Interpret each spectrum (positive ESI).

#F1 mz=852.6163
85.0655 = 8 C5H9O+, 99.0839 = 4, 127.1184 = 4, 141.1358 = 4, 184.0516 = 31, 383.3537 = 3, 425.2948 = 4, 428.3067 = 8, 665.5877 = 20 C45H77O3+ (loss of C3H10NO6P), 666.5895 = 8, 667.6031 = 100 C45H79O3+ (loss of C3H8NO6P), 668.6071 = 46, 669.6068 = 11, 687.4862 = 5, 849.6058 = 3, 849.6646 = 3, 849.7106 = 4, 850.7247 = 7
Annotation: Tentative composition C48H87NO9P+. (p = 0.52). Observed at 9.3 min.

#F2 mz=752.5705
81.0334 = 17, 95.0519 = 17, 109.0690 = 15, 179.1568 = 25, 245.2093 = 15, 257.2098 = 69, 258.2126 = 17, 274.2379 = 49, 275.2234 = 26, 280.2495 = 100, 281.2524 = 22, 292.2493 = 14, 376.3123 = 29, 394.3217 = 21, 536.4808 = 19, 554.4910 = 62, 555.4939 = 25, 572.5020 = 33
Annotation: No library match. No confident formula. Low-mass fragments fit 81.0334 C5H5O+. Observed at 9.4 min.

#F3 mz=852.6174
85.0648 = 6 C5H9O+, 99.0835 = 4, 113.0999 = 5, 141.1385 = 4, 155.1534 = 4, 184.0504 = 28, 415.3133 = 4, 425.2973 = 4, 426.2971 = 4 C20H45NO6P+, 428.3068 = 5, 665.5859 = 21, 666.5914 = 9, 667.6038 = 100 C45H79O3+ (loss of C3H8NO6P), 668.6058 = 51, 669.6094 = 15, 687.4816 = 4, 850.5919 = 4, 850.7066 = 4
Annotation: Tentative composition C48H87NO9P+. (p = 0.52). Observed at 9.4 min.

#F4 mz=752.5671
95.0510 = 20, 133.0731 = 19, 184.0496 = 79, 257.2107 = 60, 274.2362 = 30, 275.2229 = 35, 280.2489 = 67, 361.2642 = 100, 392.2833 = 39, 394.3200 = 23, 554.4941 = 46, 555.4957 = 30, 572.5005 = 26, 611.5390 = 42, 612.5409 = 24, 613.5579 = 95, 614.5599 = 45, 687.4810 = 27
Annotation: Tentative composition C43H78NO9+. Observed at 9.4 min.

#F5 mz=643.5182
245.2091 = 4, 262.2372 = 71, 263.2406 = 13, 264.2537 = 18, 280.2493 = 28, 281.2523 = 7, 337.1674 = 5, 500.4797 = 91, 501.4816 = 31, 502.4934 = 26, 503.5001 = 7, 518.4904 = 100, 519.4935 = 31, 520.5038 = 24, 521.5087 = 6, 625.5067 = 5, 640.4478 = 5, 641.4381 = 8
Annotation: Tentative composition C36H72N2O5P+. Another ion of the same compound would help confirm this. Observed at 9.5 min.

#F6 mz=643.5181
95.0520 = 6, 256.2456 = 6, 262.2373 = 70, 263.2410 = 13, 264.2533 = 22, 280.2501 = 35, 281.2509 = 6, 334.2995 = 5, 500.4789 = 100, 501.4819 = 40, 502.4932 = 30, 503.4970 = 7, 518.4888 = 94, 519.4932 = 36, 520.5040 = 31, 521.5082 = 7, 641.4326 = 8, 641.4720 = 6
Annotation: Tentative composition C36H72N2O5P+. Another ion of the same compound would help confirm this. Observed at 9.5 min.

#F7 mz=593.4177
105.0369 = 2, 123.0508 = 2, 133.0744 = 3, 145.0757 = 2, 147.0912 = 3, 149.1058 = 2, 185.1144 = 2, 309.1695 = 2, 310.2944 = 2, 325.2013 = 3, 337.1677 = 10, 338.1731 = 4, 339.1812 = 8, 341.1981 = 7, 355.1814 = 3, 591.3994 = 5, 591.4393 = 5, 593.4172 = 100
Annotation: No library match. No confident formula. Low-mass fragments fit 145.0757 C9H9N2+. Observed at 9.6 min.

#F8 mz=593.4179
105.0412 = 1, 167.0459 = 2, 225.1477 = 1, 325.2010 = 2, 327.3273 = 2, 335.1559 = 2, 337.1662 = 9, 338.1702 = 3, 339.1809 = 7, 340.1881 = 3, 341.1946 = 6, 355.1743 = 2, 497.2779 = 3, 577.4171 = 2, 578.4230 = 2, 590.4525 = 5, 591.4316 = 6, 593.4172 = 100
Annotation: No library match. No confident formula. Observed at 9.6 min.

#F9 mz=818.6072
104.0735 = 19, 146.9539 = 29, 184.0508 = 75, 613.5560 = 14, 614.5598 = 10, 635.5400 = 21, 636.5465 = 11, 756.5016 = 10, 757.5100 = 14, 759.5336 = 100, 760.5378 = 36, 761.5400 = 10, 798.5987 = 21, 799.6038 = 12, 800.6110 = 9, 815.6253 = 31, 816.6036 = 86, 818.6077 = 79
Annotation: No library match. No confident formula. Losses from the precursor: HF to 798.5987, C3H9N to 759.5336. Observed at 9.7 min.

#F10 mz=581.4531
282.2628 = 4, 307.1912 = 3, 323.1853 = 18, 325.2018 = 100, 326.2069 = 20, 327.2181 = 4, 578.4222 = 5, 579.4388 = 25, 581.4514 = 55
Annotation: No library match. Candidate ion formulas, none certain: C33H61N2O6+ 0.15. Observed at 9.9 min.

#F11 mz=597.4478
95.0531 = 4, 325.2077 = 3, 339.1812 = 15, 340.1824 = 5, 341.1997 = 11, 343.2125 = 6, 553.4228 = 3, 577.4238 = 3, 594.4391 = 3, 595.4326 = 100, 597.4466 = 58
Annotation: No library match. Candidate ion formulas, none certain: C33H61N2O7+ 0.86. The first would be C33H60N2O7 as [M+H]+. If C33H61N2O7+: main product ions: 343.2125 C18H31O6+, 339.1812 C18H27O6+. Observed at 10.0 min.

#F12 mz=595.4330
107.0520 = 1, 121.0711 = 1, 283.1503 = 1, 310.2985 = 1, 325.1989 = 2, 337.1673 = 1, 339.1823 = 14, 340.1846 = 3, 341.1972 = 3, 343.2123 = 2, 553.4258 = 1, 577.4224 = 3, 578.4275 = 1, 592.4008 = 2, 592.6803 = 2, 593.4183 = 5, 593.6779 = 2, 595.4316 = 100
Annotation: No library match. No confident formula. Losses from the precursor: H2O to 577.4224. Observed at 10.0 min.

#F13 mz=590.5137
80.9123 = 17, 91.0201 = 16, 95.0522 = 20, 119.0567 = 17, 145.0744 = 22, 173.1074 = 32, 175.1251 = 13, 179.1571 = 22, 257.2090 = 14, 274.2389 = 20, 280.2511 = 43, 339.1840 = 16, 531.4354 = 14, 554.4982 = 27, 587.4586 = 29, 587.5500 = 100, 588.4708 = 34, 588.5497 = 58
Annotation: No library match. No confident formula. Low-mass fragments fit 173.1074 C11H13N2+. Observed at 10.1 min.

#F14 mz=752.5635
105.0379 = 6, 109.0695 = 5, 121.0711 = 6, 129.0258 = 5, 203.1592 = 15, 269.2093 = 8, 294.3001 = 7, 307.2858 = 10, 308.2912 = 6, 361.2641 = 100, 362.2679 = 26, 363.2669 = 4, 392.2837 = 32, 393.2870 = 6, 466.3242 = 4, 611.5369 = 9, 612.5457 = 4 C37H75NO3P+ (loss of C6H4O4), 749.5159 = 5
Annotation: A weak lead: PE O-38:5, C43H78NO7P, [M+H]+. A better scan would help confirm this. (p = 0.62). Observed at 10.1 min.

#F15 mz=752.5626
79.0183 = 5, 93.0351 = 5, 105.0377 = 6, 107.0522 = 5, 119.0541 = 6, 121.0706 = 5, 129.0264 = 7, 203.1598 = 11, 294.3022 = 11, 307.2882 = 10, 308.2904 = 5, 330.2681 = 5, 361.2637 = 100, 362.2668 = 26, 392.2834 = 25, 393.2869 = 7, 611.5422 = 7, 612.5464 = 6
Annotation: Tentative composition C43H79NO7P+. A better scan would help confirm this. Observed at 10.1 min.

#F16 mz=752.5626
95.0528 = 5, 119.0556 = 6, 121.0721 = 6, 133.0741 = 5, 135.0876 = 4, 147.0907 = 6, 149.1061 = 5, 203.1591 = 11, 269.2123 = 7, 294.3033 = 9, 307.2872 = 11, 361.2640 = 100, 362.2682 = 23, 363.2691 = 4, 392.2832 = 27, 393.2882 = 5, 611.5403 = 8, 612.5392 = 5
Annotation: Tentative composition C43H79NO7P+. A better scan would help confirm this. Observed at 10.2 min.

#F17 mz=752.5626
81.0332 = 4, 91.0194 = 4, 95.0524 = 4, 121.0713 = 5, 147.0897 = 4, 203.1586 = 9, 269.2114 = 6 C16H29O3+, 294.3008 = 10, 307.2868 = 12, 308.2906 = 4, 361.2645 = 100, 362.2674 = 29, 392.2841 = 26, 393.2893 = 6, 611.5384 = 6 C41H71O3+ (loss of C2H8NO4P), 612.5425 = 5, 749.5505 = 5, 750.5688 = 4
Annotation: A weak lead: PE O-38:5, C43H78NO7P, [M+H]+. A better scan would help confirm this. (p = 0.64). Observed at 10.2 min.

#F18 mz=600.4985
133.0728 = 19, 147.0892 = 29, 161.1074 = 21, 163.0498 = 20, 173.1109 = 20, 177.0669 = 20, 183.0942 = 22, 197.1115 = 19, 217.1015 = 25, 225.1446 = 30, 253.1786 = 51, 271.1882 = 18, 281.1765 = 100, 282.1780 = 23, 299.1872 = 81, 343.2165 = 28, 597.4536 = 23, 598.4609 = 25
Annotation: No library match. No confident formula. Low-mass fragments fit 161.1074 C10H13N2+. Observed at 10.3 min.

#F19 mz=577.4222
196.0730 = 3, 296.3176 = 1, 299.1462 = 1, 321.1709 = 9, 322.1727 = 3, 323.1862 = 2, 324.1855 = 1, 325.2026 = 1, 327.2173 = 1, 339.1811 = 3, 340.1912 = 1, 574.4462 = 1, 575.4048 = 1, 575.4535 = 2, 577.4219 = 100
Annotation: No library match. Candidate ion formulas, none certain: C33H57N2O6+ 0.20. Observed at 10.3 min.

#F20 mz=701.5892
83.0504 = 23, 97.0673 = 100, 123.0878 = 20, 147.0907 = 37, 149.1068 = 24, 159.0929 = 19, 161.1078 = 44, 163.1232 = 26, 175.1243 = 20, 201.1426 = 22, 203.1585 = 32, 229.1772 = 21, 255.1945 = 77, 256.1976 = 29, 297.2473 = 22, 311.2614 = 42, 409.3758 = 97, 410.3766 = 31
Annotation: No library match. No confident formula. Low-mass fragments fit 163.1232 C10H15N2+, 161.1078 C10H13N2+, 149.1068 C9H13N2+. Observed at 10.5 min.

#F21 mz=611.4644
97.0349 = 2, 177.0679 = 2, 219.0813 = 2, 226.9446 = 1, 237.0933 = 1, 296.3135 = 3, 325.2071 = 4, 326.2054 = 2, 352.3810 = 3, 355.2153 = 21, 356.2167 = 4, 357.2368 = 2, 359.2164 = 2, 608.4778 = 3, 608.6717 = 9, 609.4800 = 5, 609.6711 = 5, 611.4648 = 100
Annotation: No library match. No confident formula. Observed at 10.7 min.

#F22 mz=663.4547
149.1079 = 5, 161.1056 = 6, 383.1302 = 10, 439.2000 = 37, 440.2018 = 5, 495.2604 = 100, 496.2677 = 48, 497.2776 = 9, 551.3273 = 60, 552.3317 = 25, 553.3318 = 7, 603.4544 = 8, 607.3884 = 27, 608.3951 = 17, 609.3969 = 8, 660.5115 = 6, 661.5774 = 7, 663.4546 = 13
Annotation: Composition C42H64O4P+; not identified further. A better scan would help confirm this. Observed at 11.1 min.

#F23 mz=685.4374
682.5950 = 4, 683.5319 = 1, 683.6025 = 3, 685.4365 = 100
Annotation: Composition C42H63NaO4P+; not identified further. Another ion of the same compound would help confirm this. Observed at 11.1 min.

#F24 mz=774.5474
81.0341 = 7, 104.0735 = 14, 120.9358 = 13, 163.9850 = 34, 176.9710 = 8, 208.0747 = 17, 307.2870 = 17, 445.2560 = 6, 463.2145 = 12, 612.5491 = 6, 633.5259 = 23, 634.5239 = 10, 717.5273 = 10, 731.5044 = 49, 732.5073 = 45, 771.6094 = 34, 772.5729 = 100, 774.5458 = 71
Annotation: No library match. No confident formula. Losses from the precursor: C2H8NO4P to 633.5259. Low-mass fragments fit 81.0341 C5H5O+. Observed at 11.7 min.

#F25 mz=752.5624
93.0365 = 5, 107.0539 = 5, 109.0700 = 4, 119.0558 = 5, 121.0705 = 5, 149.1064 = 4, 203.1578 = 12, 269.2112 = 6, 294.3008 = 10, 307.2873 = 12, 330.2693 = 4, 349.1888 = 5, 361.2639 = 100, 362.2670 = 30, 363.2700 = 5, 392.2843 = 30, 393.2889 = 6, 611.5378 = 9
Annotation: Tentative composition C43H79NO7P+. A better scan would help confirm this. Observed at 12.1 min.

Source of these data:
Organism: Sarcophyton glaucum
MS platform: maXis
This injection: extract: dichloromethane-methanol (1:1); latitude and longitude as deposited: 7.70 N, 134.56 E; material: soft coral tissue, dried; genotype: clade D; method: C18 reverse phase, ESI positive, maXis
Title: Sarcophyton coral samples from Palau
Repository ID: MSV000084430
